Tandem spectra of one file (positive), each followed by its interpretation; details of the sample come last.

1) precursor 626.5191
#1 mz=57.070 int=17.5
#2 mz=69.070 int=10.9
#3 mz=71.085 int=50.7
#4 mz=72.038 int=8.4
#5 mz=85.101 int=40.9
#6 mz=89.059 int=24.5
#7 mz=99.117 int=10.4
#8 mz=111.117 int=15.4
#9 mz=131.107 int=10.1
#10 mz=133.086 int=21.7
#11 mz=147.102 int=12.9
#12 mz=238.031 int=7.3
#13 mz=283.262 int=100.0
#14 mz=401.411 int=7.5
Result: Ion formula probably C33H72NO9+. tR 649 s.
Assigned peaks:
283.262 = C18H35O2+
131.107 = C7H15O2+
111.117 = C8H15+
99.117 = C7H15+
85.101 = C6H13+
71.085 = C5H11+
69.070 = C5H9+
57.070 = C4H9+
Structure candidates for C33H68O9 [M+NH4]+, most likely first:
0.22 CCCCCCCCCCCCCCCCCOCCOCCOCCOCCOCCOCCOCCOCCO
0.78 other

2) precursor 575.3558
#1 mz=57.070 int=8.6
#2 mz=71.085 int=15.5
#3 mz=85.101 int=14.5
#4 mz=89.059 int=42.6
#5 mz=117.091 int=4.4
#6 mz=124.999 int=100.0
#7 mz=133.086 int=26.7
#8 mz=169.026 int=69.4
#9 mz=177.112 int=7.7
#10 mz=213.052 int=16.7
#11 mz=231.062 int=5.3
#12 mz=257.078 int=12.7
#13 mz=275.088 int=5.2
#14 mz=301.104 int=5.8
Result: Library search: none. Ranked ion formulas (unconfirmed): C26H56O11P+ 0.19; C31H52NaO8+ 0.18. Small ions: 89.059 C4H9O2+, 85.101 C6H13+, 71.085 C5H11+, 57.070 C4H9+. Possible markers: 89.059 (polyethylene glycol unit). tR 578 s.

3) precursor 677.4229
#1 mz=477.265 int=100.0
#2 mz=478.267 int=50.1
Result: Composition C31H66O13P+; not identified further. This scan alone may not settle the call. tR 593 s.

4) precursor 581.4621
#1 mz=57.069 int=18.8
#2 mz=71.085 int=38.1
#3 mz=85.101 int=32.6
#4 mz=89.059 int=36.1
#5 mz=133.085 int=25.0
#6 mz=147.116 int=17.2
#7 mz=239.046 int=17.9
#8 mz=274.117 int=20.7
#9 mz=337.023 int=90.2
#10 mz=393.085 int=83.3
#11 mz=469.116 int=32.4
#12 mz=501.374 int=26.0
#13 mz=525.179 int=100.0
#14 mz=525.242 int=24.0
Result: Ion formula probably C31H65O9+. This scan alone may not settle the call. Much of the strong signal is not assigned to this ion. tR 629 s.

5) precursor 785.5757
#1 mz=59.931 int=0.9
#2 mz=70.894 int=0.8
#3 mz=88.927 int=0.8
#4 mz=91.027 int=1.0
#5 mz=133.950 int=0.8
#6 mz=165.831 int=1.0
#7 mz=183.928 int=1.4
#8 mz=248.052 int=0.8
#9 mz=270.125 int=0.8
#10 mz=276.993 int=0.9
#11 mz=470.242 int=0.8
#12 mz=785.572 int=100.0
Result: Ion formula probably C42H82NaO11+. This ion alone may not settle the call. tR 757 s.

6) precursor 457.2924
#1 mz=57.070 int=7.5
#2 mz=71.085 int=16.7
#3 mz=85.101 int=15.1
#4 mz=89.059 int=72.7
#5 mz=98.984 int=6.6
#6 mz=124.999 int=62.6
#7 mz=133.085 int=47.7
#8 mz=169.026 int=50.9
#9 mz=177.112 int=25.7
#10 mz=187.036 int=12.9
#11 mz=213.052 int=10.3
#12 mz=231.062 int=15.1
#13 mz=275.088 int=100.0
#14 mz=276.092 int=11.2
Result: Tentatively CCCCCCCCCCCCCOCCOCCOCCOCCOP(=O)(O)O or a related isomer (C21H45O8P, [M+H]+). Class: Organic phosphoric acids and derivatives. tR 581 s.
Assigned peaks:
275.088 = C8H20O8P+
231.062 = C6H16O7P+
213.052 = C6H14O6P+
187.036 = C4H12O6P+
177.112 = C8H17O4+
169.026 = C4H10O5P+
124.999 = C2H6O4P+
98.984 = H4O4P+
89.059 = C4H9O2+
85.101 = C6H13+
71.085 = C5H11+
57.070 = C4H9+
Structure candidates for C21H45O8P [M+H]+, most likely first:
0.32 CCCCCCCCCCCCCOCCOCCOCCOCCOP(=O)(O)O
0.03 CC(C)CCCCCCCCCCOCCOCCOCCOCCOP(=O)(O)O (in silico)
0.65 other

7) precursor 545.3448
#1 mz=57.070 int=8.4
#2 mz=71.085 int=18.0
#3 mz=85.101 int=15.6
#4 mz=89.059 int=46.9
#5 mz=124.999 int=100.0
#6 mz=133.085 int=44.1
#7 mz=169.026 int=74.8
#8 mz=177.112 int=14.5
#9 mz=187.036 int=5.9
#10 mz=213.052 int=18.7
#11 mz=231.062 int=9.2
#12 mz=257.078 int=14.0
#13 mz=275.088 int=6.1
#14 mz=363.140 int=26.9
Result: Tentatively CCCCCCCCCCCCCOCCOCCOCCOCCOCCOCCOP(=O)(O)O or a related isomer (C25H53O10P, [M+H]+). Class: Organic phosphoric acids and derivatives. tR 580 s.
Assigned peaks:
363.140 = C12H28O10P+
275.088 = C8H20O8P+
257.078 = C8H18O7P+
231.062 = C6H16O7P+
213.052 = C6H14O6P+
187.036 = C4H12O6P+
177.112 = C8H17O4+
169.026 = C4H10O5P+
124.999 = C2H6O4P+
89.059 = C4H9O2+
85.101 = C6H13+
71.085 = C5H11+
57.070 = C4H9+
Structure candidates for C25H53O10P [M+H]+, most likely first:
0.18 CCCCCCCCCCCCCOCCOCCOCCOCCOCCOCCOP(=O)(O)O
0.08 CC(C)CCCCCCCCCCOCCOCCOCCOCCOCCOCCOP(=O)(O)O
0.74 other

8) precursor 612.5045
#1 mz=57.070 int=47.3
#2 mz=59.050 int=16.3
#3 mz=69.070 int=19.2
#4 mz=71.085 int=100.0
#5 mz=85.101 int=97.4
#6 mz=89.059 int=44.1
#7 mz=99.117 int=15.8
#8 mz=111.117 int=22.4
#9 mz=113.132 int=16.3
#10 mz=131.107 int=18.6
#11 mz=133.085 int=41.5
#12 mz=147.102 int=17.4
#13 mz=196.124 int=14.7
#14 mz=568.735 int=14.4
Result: Tentatively CCCCCCCCCCCCCCCCOCCOCCOCCOCCOCCOCCOCCOCCO or a related isomer (C32H66O9, [M+NH4]+). Class: Organooxygen compounds. tR 638 s.
Assigned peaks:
196.124 = C15H16+•
147.102 = C7H15O3+
131.107 = C7H15O2+
113.132 = C8H17+
111.117 = C8H15+
99.117 = C7H15+
85.101 = C6H13+
71.085 = C5H11+
69.070 = C5H9+
59.050 = C3H7O+
57.070 = C4H9+
Structure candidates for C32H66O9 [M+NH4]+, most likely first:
0.16 CCCCCCCCCCCCCOCC(C)OCC(C)OCC(C)OCCOCCOCCOCCOCCO
0.10 CCCCCCCCCCCCCOCCOCCOCCOCCOCCOCCOCCOCCOC(C)C
0.06 CCCCCCCCCCCCCCCCOCCOCCOCCOCCOCCOCCOCCOCCO
0.68 other

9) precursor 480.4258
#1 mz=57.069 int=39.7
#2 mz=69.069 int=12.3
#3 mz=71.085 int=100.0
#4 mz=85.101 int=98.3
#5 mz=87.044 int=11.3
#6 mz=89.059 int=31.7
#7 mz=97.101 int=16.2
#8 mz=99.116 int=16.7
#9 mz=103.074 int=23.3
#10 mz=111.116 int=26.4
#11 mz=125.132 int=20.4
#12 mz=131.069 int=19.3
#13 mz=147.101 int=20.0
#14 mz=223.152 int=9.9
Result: Tentatively CCCCCCCCCCCCCOCC(C)OCC(C)OCC(C)OCCOCCO or a related isomer (C26H54O6, [M+NH4]+). Class: Organooxygen compounds. tR 648 s.
Assigned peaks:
223.152 = C10H23O5+
147.101 = C7H15O3+
131.069 = C6H11O3+
125.132 = C9H17+
111.116 = C8H15+
103.074 = C5H11O2+
99.116 = C7H15+
97.101 = C7H13+
87.044 = C4H7O2+
85.101 = C6H13+
71.085 = C5H11+
69.069 = C5H9+
57.069 = C4H9+
Structure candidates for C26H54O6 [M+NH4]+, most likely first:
0.35 CCCCCCCCCCCCCOCC(C)OCC(C)OCC(C)OCCOCCO
0.05 CCCCCCCCCCCCCCOCC(C)OCC(C)OCCOCCOCCO
0.60 other

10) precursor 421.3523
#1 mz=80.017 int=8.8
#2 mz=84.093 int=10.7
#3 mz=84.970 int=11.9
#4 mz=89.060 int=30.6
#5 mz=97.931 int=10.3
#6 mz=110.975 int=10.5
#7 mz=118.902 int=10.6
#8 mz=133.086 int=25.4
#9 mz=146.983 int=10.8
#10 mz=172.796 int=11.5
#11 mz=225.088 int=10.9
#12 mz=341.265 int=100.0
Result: Composition C23H49O6+; not identified further. This scan alone may not settle the call. tR 616 s.

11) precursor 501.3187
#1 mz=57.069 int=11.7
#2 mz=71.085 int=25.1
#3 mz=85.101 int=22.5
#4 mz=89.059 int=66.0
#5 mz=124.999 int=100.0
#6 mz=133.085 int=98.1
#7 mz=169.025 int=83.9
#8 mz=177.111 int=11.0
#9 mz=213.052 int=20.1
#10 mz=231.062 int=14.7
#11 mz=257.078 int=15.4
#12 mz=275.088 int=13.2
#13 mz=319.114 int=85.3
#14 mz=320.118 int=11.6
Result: Tentatively CCCCCCCCCCCCCOCCOCCOCCOCCOCCOP(=O)(O)O or a related isomer (C23H49O9P, [M+H]+). Class: Organic phosphoric acids and derivatives. tR 576 s.
Assigned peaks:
319.114 = C10H24O9P+
275.088 = C8H20O8P+
257.078 = C8H18O7P+
231.062 = C6H16O7P+
213.052 = C6H14O6P+
177.111 = C8H17O4+
169.025 = C4H10O5P+
124.999 = C2H6O4P+
89.059 = C4H9O2+
85.101 = C6H13+
71.085 = C5H11+
57.069 = C4H9+
Structure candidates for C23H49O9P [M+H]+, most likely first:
0.21 CCCCCCCCCCCCCOCCOCCOCCOCCOCCOP(=O)(O)O
0.79 other

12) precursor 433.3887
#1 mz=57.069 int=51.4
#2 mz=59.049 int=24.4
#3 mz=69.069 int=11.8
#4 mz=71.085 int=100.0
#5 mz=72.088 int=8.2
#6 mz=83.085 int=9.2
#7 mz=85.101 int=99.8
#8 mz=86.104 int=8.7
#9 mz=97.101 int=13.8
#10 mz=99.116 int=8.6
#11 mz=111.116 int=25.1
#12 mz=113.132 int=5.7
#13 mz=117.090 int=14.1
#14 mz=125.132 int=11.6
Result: Ion C25H53O5+, likely [M+H]+ of C25H52O5; structure open. Class: Organooxygen compounds. tR 667 s.
Assigned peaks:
125.132 = C9H17+
117.090 = C6H13O2+
113.132 = C8H17+
111.116 = C8H15+
99.116 = C7H15+
97.101 = C7H13+
85.101 = C6H13+
83.085 = C6H11+
71.085 = C5H11+
69.069 = C5H9+
59.049 = C3H7O+
57.069 = C4H9+
Structure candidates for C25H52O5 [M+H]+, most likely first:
0.16 CCCCCCCCCCCCCOCC(C)OCC(C)OCC(C)OCC(C)O (in silico)
0.84 other

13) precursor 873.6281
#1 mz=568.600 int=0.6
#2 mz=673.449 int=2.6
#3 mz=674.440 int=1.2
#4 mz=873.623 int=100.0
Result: Ion C46H90NaO13+, likely [M+Na]+ of C46H90O13; structure open. This ion alone may not settle the call. tR 750 s.
Assigned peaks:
873.623 = C46H90NaO13+ precursor
673.449 = C34H66NaO11+

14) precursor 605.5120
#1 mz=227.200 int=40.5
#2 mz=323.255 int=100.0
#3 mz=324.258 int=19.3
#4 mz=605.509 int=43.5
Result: Ion formula probably C36H70NaO5+. tR 776 s.
Assigned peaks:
605.509 = C36H70NaO5+ precursor
323.255 = C18H36NaO3+
227.200 = C14H27O2+

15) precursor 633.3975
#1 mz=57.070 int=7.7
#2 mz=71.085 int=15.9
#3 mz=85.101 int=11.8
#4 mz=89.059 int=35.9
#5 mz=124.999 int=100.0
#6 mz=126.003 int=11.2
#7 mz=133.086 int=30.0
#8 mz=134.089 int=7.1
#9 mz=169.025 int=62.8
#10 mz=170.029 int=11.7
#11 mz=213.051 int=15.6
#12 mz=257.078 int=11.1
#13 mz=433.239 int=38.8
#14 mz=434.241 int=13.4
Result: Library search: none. No formula scored well. Small ions: 89.059 C4H9O2+, 85.101 C6H13+, 71.085 C5H11+, 57.070 C4H9+. Possible markers: 89.059 (polyethylene glycol unit). tR 592 s.

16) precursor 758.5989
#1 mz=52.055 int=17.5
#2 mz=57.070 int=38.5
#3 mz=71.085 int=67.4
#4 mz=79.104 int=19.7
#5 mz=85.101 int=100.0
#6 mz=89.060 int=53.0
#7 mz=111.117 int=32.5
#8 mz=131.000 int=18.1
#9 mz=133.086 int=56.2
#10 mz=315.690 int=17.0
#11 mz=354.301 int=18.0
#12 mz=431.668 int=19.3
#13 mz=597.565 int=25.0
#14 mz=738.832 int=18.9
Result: Ion formula probably C39H84NO12+. tR 642 s.
Assigned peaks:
111.117 = C8H15+
89.060 = C4H9O2+
85.101 = C6H13+
71.085 = C5H11+
57.070 = C4H9+

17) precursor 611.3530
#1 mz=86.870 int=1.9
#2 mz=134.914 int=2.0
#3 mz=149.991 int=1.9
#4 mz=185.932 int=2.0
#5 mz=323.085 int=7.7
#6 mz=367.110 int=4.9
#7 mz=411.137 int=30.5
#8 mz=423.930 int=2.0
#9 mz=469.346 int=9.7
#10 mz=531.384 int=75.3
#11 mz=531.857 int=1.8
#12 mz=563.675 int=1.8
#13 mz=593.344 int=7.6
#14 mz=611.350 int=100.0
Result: Ion formula probably C27H57NaO11P+. tR 578 s.
Assigned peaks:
611.350 = C27H57NaO11P+ precursor
531.384 = C27H56NaO8+ (loss of HPO3)
411.137 = C14H29NaO10P+
Structure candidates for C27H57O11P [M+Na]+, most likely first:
0.14 CCCCCCCCCCCCCOCCOCCOCCOCCOCCOCCOCCOP(=O)(O)O (in silico)
0.86 other

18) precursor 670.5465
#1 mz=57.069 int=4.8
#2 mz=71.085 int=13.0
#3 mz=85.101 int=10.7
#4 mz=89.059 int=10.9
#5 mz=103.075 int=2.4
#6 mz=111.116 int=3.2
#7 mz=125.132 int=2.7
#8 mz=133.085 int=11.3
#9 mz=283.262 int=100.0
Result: Tentatively CCCCCCCCCCCCOCC(C)OCC(C)OCC(C)OCC(C)OCC(C)OCCOCCOCCOCCO or a related isomer (C35H72O10, [M+NH4]+). Class: Organooxygen compounds. tR 646 s.
Assigned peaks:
283.262 = C18H35O2+
85.101 = C6H13+
71.085 = C5H11+
57.069 = C4H9+

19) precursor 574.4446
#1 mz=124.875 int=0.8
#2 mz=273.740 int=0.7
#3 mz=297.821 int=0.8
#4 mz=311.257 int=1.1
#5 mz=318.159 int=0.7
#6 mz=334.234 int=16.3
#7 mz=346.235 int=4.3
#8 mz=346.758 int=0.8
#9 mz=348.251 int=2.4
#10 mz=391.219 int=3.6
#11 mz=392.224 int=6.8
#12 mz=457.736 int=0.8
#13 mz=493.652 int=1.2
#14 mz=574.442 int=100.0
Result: Ion C33H61NNaO5+, likely [M+Na]+ of C33H61NO5; structure open. Class: Carboxylic acids and derivatives. This scan alone may not settle the call. tR 756 s.
Assigned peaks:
574.442 = C33H61NNaO5+ precursor
348.251 = C21H34NO3+
346.235 = C19H33NNaO3+
334.234 = C18H33NNaO3+
311.257 = C19H35O3+
Structure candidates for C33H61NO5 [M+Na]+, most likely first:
0.21 CC(C)CCCCCCCC=CCCC(=O)OC(CCCCCCCCCCC(C)C)CC(=O)NCC(=O)O
0.12 2-[8-[(Z)-pentadec-9-enoyl]oxyhexadecanoylamino]acetic acid, CCCCCC=CCCCCCCCC(=O)OC(CCCCCCCC)CCCCCCC(=O)NCC(=O)O
0.67 other

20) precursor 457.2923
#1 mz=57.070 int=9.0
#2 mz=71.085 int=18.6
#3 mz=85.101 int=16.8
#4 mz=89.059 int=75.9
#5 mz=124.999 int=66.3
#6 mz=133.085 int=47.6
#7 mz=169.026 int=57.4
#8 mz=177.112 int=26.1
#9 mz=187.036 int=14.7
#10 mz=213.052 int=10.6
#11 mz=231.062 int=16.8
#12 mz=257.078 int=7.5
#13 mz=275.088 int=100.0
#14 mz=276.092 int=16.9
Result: Tentatively CCCCCCCCCCCCCOCCOCCOCCOCCOP(=O)(O)O or a related isomer (C21H45O8P, [M+H]+). Class: Organic phosphoric acids and derivatives. tR 579 s.
Assigned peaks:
275.088 = C8H20O8P+
257.078 = C8H18O7P+
231.062 = C6H16O7P+
213.052 = C6H14O6P+
187.036 = C4H12O6P+
177.112 = C8H17O4+
169.026 = C4H10O5P+
124.999 = C2H6O4P+
89.059 = C4H9O2+
85.101 = C6H13+
71.085 = C5H11+
57.070 = C4H9+
Structure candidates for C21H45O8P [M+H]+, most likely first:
0.32 CCCCCCCCCCCCCOCCOCCOCCOCCOP(=O)(O)O
0.03 CC(C)CCCCCCCCCCOCCOCCOCCOCCOP(=O)(O)O (in silico)
0.65 other

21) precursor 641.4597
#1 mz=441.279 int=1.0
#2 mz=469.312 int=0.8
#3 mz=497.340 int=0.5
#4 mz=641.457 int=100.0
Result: Ion C34H66NaO9+, likely [M+Na]+ of C34H66O9; structure open. This scan alone may not settle the call. tR 691 s.
Assigned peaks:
641.457 = C34H66NaO9+ precursor
469.312 = C24H46NaO7+
441.279 = C22H42NaO7+
Structure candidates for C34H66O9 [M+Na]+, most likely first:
0.31 CCCCCCCCCCCC(=O)OCCOCCOCCOCCOCCOCCOC(=O)CCCCCCCCC
0.69 other

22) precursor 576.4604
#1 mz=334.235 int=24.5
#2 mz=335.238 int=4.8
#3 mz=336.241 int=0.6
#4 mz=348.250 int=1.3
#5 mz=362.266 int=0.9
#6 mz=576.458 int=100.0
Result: Likely NAGly 15:0/16:0, CCCCCCCCCCCCCCC(=O)OC(CCCCCCCC)CCCCCCC(=O)NCC(=O)O or a close isomer (C33H63NO5, [M+Na]+). Class: Carboxylic acids and derivatives. tR 787 s.
Assigned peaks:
576.458 = C33H63NNaO5+ precursor
348.250 = C19H35NNaO3+
334.235 = C18H33NNaO3+
Structure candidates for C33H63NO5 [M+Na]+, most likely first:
0.29 Topostin B-553, CCCCCCCCCCCCCC(CC(=O)NCC(=O)O)OC(=O)CCCCCCCCCCCC(C)C
0.26 NAGly 15:0/16:0, CCCCCCCCCCCCCCC(=O)OC(CCCCCCCC)CCCCCCC(=O)NCC(=O)O
0.08 CC(C)CCCCCCCCCCCC(=O)OC(CCCCCCCCCCC(C)C)CC(=O)NCC(=O)O
0.05 CC(C)CCCCCCCCCCCC(CC(=O)NCC(=O)O)OC(=O)CCCCCCCCCCC(C)C
0.32 other

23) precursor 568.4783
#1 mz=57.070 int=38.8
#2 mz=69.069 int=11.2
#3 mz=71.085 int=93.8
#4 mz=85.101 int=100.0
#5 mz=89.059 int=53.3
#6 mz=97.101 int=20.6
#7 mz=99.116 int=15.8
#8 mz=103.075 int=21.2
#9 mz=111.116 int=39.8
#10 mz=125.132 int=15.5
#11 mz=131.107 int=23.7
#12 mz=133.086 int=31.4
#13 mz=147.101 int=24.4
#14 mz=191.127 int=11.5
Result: Ion C30H66NO8+, likely [M+NH4]+ of C30H62O8; structure open. Class: Organooxygen compounds. tR 642 s.
Assigned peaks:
191.127 = C9H19O4+
147.101 = C7H15O3+
131.107 = C7H15O2+
125.132 = C9H17+
111.116 = C8H15+
103.075 = C5H11O2+
99.116 = C7H15+
97.101 = C7H13+
85.101 = C6H13+
71.085 = C5H11+
69.069 = C5H9+
57.070 = C4H9+
Structure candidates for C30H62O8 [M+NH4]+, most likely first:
0.20 CCCCCCCCCCCCCOCC(C)OCC(C)OCC(C)OCCOCCOCCOCCO
0.05 CCCCCCCCCCCCCOCCOCCOCCOCCOCCOCCOCCOC(C)C
0.75 other

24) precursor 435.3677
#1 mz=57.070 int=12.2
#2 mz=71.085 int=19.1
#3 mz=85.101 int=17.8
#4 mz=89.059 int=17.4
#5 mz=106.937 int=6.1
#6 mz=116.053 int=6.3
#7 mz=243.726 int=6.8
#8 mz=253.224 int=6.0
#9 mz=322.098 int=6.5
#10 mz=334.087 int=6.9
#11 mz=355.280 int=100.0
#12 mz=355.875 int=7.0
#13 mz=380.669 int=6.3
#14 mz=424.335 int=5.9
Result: Composition C24H51O6+; not identified further. This scan alone may not settle the call. tR 621 s.

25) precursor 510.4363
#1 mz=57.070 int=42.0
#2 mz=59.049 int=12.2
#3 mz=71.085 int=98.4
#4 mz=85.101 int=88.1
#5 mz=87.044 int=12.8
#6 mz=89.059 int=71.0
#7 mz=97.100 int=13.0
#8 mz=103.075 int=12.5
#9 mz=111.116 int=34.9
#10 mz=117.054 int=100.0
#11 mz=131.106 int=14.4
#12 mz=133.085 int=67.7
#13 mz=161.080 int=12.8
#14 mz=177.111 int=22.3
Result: Tentatively CCCCCCCCCCCCCCCOCCOCCOCCOCCOCCOCCO or a related isomer (C27H56O7, [M+NH4]+). Class: Organooxygen compounds. tR 633 s.
Assigned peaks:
161.080 = C7H13O4+
131.106 = C7H15O2+
117.054 = C5H9O3+
111.116 = C8H15+
103.075 = C5H11O2+
97.100 = C7H13+
87.044 = C4H7O2+
85.101 = C6H13+
71.085 = C5H11+
59.049 = C3H7O+
57.070 = C4H9+
Structure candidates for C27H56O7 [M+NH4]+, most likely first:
0.10 CCCCCCCCCCCCCCCOCCOCCOCCOCCOCCOCCO
0.03 CCCCCCCCCCCCCCOCCOCCOCCOCCOCCOCCOC (in silico)
0.03 CCCCCCCCCCCCCOCC(C)OCC(C)OCCOCCOCCOCCO
0.84 other

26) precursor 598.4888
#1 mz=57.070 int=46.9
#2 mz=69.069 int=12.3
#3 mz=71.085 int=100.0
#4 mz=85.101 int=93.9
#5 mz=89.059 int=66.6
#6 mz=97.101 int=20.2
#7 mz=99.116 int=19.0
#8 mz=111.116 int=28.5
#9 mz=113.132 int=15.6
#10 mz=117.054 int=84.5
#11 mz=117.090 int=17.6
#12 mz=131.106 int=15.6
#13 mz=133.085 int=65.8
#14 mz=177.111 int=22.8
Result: Tentatively CCCCCCCCCCCCCCCOCCOCCOCCOCCOCCOCCOCCOCCO or a related isomer (C31H64O9, [M+NH4]+). tR 626 s.
Assigned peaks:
131.106 = C7H15O2+
117.090 = C6H13O2+
117.054 = C5H9O3+
113.132 = C8H17+
111.116 = C8H15+
99.116 = C7H15+
97.101 = C7H13+
85.101 = C6H13+
71.085 = C5H11+
69.069 = C5H9+
57.070 = C4H9+
Structure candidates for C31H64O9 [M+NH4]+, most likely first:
0.60 CCCCCCCCCCCCCCCOCCOCCOCCOCCOCCOCCOCCOCCO
0.40 other

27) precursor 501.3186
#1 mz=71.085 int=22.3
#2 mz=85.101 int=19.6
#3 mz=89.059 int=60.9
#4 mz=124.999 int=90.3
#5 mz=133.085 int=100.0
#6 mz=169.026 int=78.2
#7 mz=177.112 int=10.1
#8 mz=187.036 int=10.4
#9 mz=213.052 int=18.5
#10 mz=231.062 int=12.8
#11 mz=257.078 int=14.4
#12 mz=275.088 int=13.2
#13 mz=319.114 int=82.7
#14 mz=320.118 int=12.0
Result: Tentatively CCCCCCCCCCCCCOCCOCCOCCOCCOCCOP(=O)(O)O or a related isomer (C23H49O9P, [M+H]+). Class: Organic phosphoric acids and derivatives. tR 577 s.
Assigned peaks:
319.114 = C10H24O9P+
275.088 = C8H20O8P+
257.078 = C8H18O7P+
231.062 = C6H16O7P+
213.052 = C6H14O6P+
187.036 = C4H12O6P+
177.112 = C8H17O4+
169.026 = C4H10O5P+
124.999 = C2H6O4P+
89.059 = C4H9O2+
85.101 = C6H13+
71.085 = C5H11+
Structure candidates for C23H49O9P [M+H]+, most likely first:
0.21 CCCCCCCCCCCCCOCCOCCOCCOCCOCCOP(=O)(O)O
0.79 other

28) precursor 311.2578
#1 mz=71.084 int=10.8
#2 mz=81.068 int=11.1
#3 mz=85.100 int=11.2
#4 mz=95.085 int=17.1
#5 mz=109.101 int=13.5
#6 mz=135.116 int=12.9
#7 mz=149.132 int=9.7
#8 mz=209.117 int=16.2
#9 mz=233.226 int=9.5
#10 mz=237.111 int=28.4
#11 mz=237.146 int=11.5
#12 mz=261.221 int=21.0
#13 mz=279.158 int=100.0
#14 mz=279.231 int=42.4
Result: Ion C19H35O3+, likely [M+H]+ of C19H34O3; structure open. tR 600 s.

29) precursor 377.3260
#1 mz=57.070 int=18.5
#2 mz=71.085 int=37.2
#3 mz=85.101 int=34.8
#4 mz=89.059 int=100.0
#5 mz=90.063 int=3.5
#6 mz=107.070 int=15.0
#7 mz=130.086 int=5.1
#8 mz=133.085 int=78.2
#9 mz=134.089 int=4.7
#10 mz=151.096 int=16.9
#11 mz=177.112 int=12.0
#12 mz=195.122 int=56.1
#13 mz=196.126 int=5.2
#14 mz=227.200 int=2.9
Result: Tentatively 2-[2-[2-(2-tridecoxyethoxy)ethoxy]ethoxy]ethanol, CCCCCCCCCCCCCOCCOCCOCCOCCO or a related isomer (C21H44O5, [M+H]+). Class: Organooxygen compounds. tR 614 s.
Assigned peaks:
195.122 = C8H19O5+
151.096 = C6H15O4+
107.070 = C4H11O3+
85.101 = C6H13+
71.085 = C5H11+
57.070 = C4H9+
Structure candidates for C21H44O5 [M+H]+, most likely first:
0.58 2-[2-[2-(2-tridecoxyethoxy)ethoxy]ethoxy]ethanol, CCCCCCCCCCCCCOCCOCCOCCOCCO
0.42 other

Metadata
Source given for the study: environmental samples
Instrument: LTQ Orbitrap Elite
Sample metadata: material: seawater or river water; method: LC-MS/MS positive mode, LTQ Orbitrap Elite; extract: PPL solid-phase extraction; setting: surf zone; latitude and longitude as deposited: 32.63 N, 117.14 W
Study: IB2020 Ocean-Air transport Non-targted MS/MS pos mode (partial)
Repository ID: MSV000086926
